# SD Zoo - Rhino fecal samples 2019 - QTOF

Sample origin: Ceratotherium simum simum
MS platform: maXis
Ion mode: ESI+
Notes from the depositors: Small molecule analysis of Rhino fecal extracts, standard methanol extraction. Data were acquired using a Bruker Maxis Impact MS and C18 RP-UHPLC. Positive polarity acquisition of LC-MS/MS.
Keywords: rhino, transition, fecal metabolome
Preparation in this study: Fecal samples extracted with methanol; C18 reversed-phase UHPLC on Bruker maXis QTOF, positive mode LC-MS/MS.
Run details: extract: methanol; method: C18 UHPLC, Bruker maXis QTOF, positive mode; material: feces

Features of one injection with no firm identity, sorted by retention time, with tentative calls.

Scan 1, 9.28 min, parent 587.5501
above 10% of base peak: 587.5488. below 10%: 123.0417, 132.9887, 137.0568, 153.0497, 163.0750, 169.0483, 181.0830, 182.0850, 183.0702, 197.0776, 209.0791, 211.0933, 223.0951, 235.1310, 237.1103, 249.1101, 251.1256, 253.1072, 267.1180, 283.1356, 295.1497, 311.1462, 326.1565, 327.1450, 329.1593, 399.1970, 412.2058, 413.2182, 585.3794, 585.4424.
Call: Tentative composition C36H72N2NaO2+. Another ion of the same compound would help confirm this.

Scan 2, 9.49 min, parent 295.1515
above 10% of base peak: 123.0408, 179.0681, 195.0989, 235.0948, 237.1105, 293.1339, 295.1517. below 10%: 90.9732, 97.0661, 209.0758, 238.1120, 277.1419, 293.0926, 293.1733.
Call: Tentative composition C14H24NaO5+. Confidence 0.80.
Candidates for C14H24O5 [M+Na]+, with the chance of each: 1,2-bis[(4S)-2,2-dimethyl-1,3-dioxolan-4-yl]but-3-en-2-ol, C=CC(O)(CC1COC(C)(C)O1)C1COC(C)(C)O1 0.16; not listed 0.84
Peaks: 123.0408 = C5H8NaO2+ (C9H16O3 lost); 179.0681 = C8H12NaO3+ (C6H12O2 lost); 195.0989 = C9H16NaO3+ (C5H8O2 lost); 235.0948 = C11H16NaO4+ (C3H8O lost); 237.1105 = C11H18NaO4+ (C3H6O lost); 277.1419 = C14H22NaO4+ (H2O lost); 295.1517 = C14H24NaO5+ precursor

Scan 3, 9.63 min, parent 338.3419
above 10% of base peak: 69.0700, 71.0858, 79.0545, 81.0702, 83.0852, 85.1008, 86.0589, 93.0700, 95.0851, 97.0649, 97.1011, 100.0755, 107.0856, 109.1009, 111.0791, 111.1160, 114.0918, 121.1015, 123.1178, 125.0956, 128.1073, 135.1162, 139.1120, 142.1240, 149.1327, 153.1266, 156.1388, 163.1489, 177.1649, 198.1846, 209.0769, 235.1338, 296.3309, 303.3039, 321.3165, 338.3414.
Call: Ion C22H44NO+, likely [M+H]+ of C22H43NO; structure open. Class: Fatty Acyls. Confidence 0.96.
Peaks: 69.0700 = C5H9+; 71.0858 = C5H11+; 79.0545 = C6H7+; 81.0702 = C6H9+; 83.0852 = C6H11+; 85.1008 = C6H13+; 93.0700 = C7H9+; 95.0851 = C7H11+; 97.0649 = C6H9O+; 97.1011 = C7H13+; 100.0755 = C5H10NO+; 107.0856 = C8H11+; 109.1009 = C8H13+; 111.1160 = C8H15+; 114.0918 = C6H12NO+; 121.1015 = C9H13+; 123.1178 = C9H15+; 125.0956 = C8H13O+; 128.1073 = C7H14NO+; 135.1162 = C10H15+; 139.1120 = C9H15O+ (C13H29N lost); 149.1327 = C11H17+ (C11H27NO lost); 153.1266 = C10H17O+ (C12H27N lost); 156.1388 = C9H18NO+ (C13H26 lost); 163.1489 = C12H19+ (C10H25NO lost); 198.1846 = C12H24NO+ (C10H20 lost); 296.3309 = C20H42N+ (C2H2O lost); 303.3039 = C22H39+ (H2O + NH3 lost); 321.3165 = C22H41O+ (NH3 lost); 338.3414 = C22H44NO+ precursor

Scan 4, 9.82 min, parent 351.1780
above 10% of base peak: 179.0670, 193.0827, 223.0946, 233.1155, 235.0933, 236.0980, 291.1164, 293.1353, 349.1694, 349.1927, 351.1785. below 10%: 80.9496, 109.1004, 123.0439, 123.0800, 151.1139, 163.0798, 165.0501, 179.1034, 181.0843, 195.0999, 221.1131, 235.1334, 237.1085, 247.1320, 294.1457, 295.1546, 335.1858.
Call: Ion C17H28NaO6+, likely [M+Na]+ of C17H28O6; structure open. Confidence 0.82.
Peaks: 109.1004 = C8H13+; 123.0439 = C7H7O2+; 123.0800 = C8H11O+; 179.0670 = C8H12NaO3+ (C9H16O3 lost); 179.1034 = C9H16NaO2+ (C8H12O4 lost); 181.0843 = C8H14NaO3+ (C9H14O3 lost); 193.0827 = C9H14NaO3+ (C8H14O3 lost); 195.0999 = C9H16NaO3+ (C8H12O3 lost); 223.0946 = C10H16NaO4+ (C7H12O2 lost); 233.1155 = C12H18NaO3+ (C5H10O3 lost); 235.0933 = C11H16NaO4+ (C6H12O2 lost); 235.1334 = C14H19O3+ (C3H9NaO3 lost); 247.1320 = C15H19O3+ (C2H9NaO3 lost); 293.1353 = C14H22NaO5+ (C3H6O lost); 295.1546 = C16H23O5+ (CH5NaO lost); 351.1785 = C17H28NaO6+ precursor

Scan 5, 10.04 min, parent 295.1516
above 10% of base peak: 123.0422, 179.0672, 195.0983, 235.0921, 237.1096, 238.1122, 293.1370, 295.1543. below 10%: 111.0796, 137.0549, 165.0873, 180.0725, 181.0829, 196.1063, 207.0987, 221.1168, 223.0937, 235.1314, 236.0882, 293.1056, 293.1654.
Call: Tentative composition C14H24NaO5+. Confidence 0.80.
Candidates for C14H24O5 [M+Na]+, with the chance of each: 1,2-bis[(4S)-2,2-dimethyl-1,3-dioxolan-4-yl]but-3-en-2-ol, C=CC(O)(CC1COC(C)(C)O1)C1COC(C)(C)O1 0.16; not listed 0.84
Peaks: 111.0796 = C7H11O+ (C7H13NaO4 lost); 123.0422 = C5H8NaO2+ (C9H16O3 lost); 179.0672 = C8H12NaO3+ (C6H12O2 lost); 181.0829 = C8H14NaO3+ (C6H10O2 lost); 195.0983 = C9H16NaO3+ (C5H8O2 lost); 207.0987 = C10H16NaO3+ (C4H8O2 lost); 221.1168 = C13H17O3+ (CH7NaO2 lost); 223.0937 = C10H16NaO4+ (C4H8O lost); 235.1314 = C12H20NaO3+ (C2H4O2 lost); 237.1096 = C11H18NaO4+ (C3H6O lost); 295.1543 = C14H24NaO5+ precursor

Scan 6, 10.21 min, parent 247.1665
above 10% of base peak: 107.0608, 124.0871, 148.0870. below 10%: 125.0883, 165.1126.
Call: Tentative composition C12H19N6+. Confidence 0.74.
Peaks: 107.0608 = C6H7N2+ (C6H12N4 lost); 124.0871 = C6H10N3+ (C6H9N3 lost); 148.0870 = C8H10N3+ (C4H9N3 lost); 165.1126 = C8H13N4+ (C4H6N2 lost)

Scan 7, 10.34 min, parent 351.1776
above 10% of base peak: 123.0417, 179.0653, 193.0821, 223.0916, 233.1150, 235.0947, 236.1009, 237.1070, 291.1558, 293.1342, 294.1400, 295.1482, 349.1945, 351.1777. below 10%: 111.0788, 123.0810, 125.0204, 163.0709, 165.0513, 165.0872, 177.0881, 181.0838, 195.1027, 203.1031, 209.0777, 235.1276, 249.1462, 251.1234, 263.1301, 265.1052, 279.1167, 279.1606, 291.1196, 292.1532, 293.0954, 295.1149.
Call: Tentative composition C17H28NaO6+. This scan alone may not settle the call.

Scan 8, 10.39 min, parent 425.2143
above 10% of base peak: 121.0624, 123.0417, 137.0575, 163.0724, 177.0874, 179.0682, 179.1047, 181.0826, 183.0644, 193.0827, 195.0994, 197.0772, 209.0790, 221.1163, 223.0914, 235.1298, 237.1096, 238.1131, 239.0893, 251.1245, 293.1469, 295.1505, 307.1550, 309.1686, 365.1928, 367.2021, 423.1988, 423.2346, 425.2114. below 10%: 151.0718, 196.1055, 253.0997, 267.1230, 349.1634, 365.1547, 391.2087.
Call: Ion C20H34NaO8+, likely [M+Na]+ of C20H34O8; structure open. Confidence 0.89.
Peaks: 121.0624 = C6H10NaO+; 123.0417 = C5H8NaO2+; 137.0575 = C6H10NaO2+; 163.0724 = C8H12NaO2+; 179.0682 = C8H12NaO3+; 179.1047 = C9H16NaO2+; 181.0826 = C8H14NaO3+; 183.0644 = C9H11O4+; 193.0827 = C9H14NaO3+; 195.0994 = C9H16NaO3+; 209.0790 = C9H14NaO4+; 221.1163 = C13H17O3+; 235.1298 = C12H20NaO3+ (C8H14O5 lost); 237.1096 = C11H18NaO4+ (C9H16O4 lost); 239.0893 = C10H16NaO5+ (C10H18O3 lost); 251.1245 = C12H20NaO4+ (C8H14O4 lost); 267.1230 = C14H19O5+ (C6H15NaO3 lost); 295.1505 = C14H24NaO5+ (C6H10O3 lost); 307.1550 = C17H23O5+ (C3H11NaO3 lost); 309.1686 = C17H25O5+ (C3H9NaO3 lost); 365.1928 = C18H30NaO6+ (C2H4O2 lost); 425.2114 = C20H34NaO8+ precursor

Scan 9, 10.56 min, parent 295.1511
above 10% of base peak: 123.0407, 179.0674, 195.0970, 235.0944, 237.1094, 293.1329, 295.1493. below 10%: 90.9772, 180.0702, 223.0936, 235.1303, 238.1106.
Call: Unassigned.

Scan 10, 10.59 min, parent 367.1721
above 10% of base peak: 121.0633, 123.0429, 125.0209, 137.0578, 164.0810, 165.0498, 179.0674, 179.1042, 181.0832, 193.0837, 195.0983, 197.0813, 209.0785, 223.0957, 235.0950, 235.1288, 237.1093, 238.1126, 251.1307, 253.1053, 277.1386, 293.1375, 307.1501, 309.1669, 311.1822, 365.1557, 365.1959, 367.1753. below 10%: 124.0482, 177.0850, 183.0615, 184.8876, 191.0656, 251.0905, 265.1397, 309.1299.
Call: Ion C17H28NaO7+, likely [M+Na]+ of C17H28O7; structure open. This scan alone may not settle the call. Confidence 0.78.
Peaks: 121.0633 = C6H10NaO+; 125.0209 = C4H6NaO3+; 137.0578 = C6H10NaO2+; 179.0674 = C8H12NaO3+ (C9H16O4 lost); 179.1042 = C9H16NaO2+ (C8H12O5 lost); 181.0832 = C8H14NaO3+ (C9H14O4 lost); 193.0837 = C9H14NaO3+ (C8H14O4 lost); 195.0983 = C9H16NaO3+ (C8H12O4 lost); 197.0813 = C10H13O4+ (C7H15NaO3 lost); 209.0785 = C9H14NaO4+ (C8H14O3 lost); 223.0957 = C12H15O4+ (C5H13NaO3 lost); 235.0950 = C11H16NaO4+ (C6H12O3 lost); 237.1093 = C11H18NaO4+ (C6H10O3 lost); 253.1053 = C11H18NaO5+ (C6H10O2 lost); 293.1375 = C16H21O5+ (CH7NaO2 lost); 309.1299 = C14H22NaO6+ (C3H6O lost); 309.1669 = C15H26NaO5+ (C2H2O2 lost); 311.1822 = C15H28NaO5+ (C2O2 lost); 367.1753 = C17H28NaO7+ precursor

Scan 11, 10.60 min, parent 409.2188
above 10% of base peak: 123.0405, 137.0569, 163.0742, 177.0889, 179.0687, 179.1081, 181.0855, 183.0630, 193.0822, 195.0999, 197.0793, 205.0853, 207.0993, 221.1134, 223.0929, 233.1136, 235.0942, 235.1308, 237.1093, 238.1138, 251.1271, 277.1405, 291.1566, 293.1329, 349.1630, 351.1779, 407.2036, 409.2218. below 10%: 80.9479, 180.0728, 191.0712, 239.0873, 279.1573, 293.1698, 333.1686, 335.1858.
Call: Tentative composition C20H34NaO7+. The call may need more than this one scan. Confidence 0.60.
Peaks: 137.0569 = C6H10NaO2+; 177.0889 = C9H14NaO2+; 179.0687 = C8H12NaO3+; 181.0855 = C10H13O3+; 183.0630 = C7H12NaO4+; 191.0712 = C11H11O3+; 195.0999 = C9H16NaO3+; 197.0793 = C8H14NaO4+; 205.0853 = C12H13O3+; 207.0993 = C10H16NaO3+; 235.0942 = C11H16NaO4+ (C9H18O3 lost); 235.1308 = C12H20NaO3+ (C8H14O4 lost); 237.1093 = C11H18NaO4+ (C9H16O3 lost); 251.1271 = C14H19O4+ (C6H15NaO3 lost); 277.1405 = C14H22NaO4+ (C6H12O3 lost); 279.1573 = C14H24NaO4+ (C6H10O3 lost); 291.1566 = C15H24NaO4+ (C5H10O3 lost); 335.1858 = C19H27O5+ (CH7NaO2 lost); 349.1630 = C17H26NaO6+ (C3H8O lost); 351.1779 = C17H28NaO6+ (C3H6O lost); 409.2218 = C20H34NaO7+ precursor

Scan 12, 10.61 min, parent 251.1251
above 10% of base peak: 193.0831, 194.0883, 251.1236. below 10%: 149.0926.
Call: Ion C12H20NaO4+, likely [M+Na]+ of C12H20O4; structure open. Confidence 0.73.
Peaks: 193.0831 = C9H14NaO3+ (C3H6O lost); 251.1236 = C12H20NaO4+ precursor

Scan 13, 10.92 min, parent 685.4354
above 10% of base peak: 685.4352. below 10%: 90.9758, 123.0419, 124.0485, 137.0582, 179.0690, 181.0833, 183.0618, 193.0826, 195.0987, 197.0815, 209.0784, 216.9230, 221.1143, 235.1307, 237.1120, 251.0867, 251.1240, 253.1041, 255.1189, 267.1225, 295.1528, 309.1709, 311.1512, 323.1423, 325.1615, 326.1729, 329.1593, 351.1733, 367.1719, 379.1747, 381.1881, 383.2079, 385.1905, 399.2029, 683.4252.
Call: Tentative composition C42H63NaO4P+. Another ion of the same compound would help confirm this.

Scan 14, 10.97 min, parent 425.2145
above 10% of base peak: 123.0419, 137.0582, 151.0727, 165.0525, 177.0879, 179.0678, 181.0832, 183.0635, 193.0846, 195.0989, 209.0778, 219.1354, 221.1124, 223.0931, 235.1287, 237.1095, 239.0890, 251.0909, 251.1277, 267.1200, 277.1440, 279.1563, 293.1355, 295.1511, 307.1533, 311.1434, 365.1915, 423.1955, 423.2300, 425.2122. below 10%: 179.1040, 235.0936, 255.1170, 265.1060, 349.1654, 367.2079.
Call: Ion C20H34NaO8+, likely [M+Na]+ of C20H34O8; structure open. Confidence 0.90.
Peaks: 123.0419 = C5H8NaO2+; 137.0582 = C6H10NaO2+; 151.0727 = C7H12NaO2+; 165.0525 = C7H10NaO3+; 177.0879 = C9H14NaO2+; 179.0678 = C8H12NaO3+; 179.1040 = C9H16NaO2+; 181.0832 = C8H14NaO3+; 183.0635 = C7H12NaO4+; 195.0989 = C9H16NaO3+; 209.0778 = C9H14NaO4+; 219.1354 = C12H20NaO2+; 223.0931 = C10H16NaO4+; 235.0936 = C11H16NaO4+ (C9H18O4 lost); 237.1095 = C11H18NaO4+ (C9H16O4 lost); 239.0890 = C10H16NaO5+ (C10H18O3 lost); 251.1277 = C14H19O4+ (C6H15NaO4 lost); 267.1200 = C12H20NaO5+ (C8H14O3 lost); 279.1563 = C14H24NaO4+ (C6H10O4 lost); 293.1355 = C14H22NaO5+ (C6H12O3 lost); 295.1511 = C14H24NaO5+ (C6H10O3 lost); 307.1533 = C17H23O5+ (C3H11NaO3 lost); 367.2079 = C18H32NaO6+ (C2H2O2 lost); 425.2122 = C20H34NaO8+ precursor

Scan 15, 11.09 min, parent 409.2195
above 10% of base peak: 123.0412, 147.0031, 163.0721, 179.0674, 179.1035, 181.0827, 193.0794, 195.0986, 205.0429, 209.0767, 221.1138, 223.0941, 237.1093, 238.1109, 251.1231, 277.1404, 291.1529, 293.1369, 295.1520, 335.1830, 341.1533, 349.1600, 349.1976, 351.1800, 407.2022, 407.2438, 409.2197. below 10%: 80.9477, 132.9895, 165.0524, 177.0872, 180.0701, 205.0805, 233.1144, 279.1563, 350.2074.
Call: Tentative composition C20H34NaO7+. The call may need more than this one scan. Confidence 0.71.
Peaks: 123.0412 = C5H8NaO2+; 163.0721 = C8H12NaO2+; 165.0524 = C7H10NaO3+; 179.0674 = C8H12NaO3+; 179.1035 = C9H16NaO2+; 181.0827 = C8H14NaO3+; 195.0986 = C9H16NaO3+; 221.1138 = C11H18NaO3+ (C9H16O4 lost); 223.0941 = C10H16NaO4+ (C10H18O3 lost); 233.1144 = C12H18NaO3+ (C8H16O4 lost); 237.1093 = C11H18NaO4+ (C9H16O3 lost); 277.1404 = C14H22NaO4+ (C6H12O3 lost); 279.1563 = C14H24NaO4+ (C6H10O3 lost); 293.1369 = C14H22NaO5+ (C6H12O2 lost); 295.1520 = C14H24NaO5+ (C6H10O2 lost); 335.1830 = C17H28NaO5+ (C3H6O2 lost); 349.1976 = C18H30NaO5+ (C2H4O2 lost); 409.2197 = C20H34NaO7+ precursor

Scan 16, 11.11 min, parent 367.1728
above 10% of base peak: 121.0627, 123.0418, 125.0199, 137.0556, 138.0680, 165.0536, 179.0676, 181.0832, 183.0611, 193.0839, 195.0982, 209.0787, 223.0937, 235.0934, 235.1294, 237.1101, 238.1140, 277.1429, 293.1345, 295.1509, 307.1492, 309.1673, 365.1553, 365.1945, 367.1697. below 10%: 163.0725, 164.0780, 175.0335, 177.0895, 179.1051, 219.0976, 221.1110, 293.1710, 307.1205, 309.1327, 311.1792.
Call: Ion C17H28NaO7+, likely [M+Na]+ of C17H28O7; structure open. This scan alone may not settle the call. Confidence 0.79.
Peaks: 121.0627 = C6H10NaO+; 123.0418 = C5H8NaO2+; 125.0199 = C4H6NaO3+; 138.0680 = C8H10O2+•; 163.0725 = C8H12NaO2+; 177.0895 = C9H14NaO2+ (C8H14O5 lost); 179.0676 = C8H12NaO3+ (C9H16O4 lost); 179.1051 = C9H16NaO2+ (C8H12O5 lost); 181.0832 = C8H14NaO3+ (C9H14O4 lost); 193.0839 = C9H14NaO3+ (C8H14O4 lost); 195.0982 = C9H16NaO3+ (C8H12O4 lost); 209.0787 = C9H14NaO4+ (C8H14O3 lost); 223.0937 = C10H16NaO4+ (C7H12O3 lost); 235.0934 = C11H16NaO4+ (C6H12O3 lost); 237.1101 = C11H18NaO4+ (C6H10O3 lost); 277.1429 = C16H21O4+ (CH7NaO3 lost); 295.1509 = C14H24NaO5+ (C3H4O2 lost); 309.1673 = C15H26NaO5+ (C2H2O2 lost); 367.1697 = C17H28NaO7+ precursor
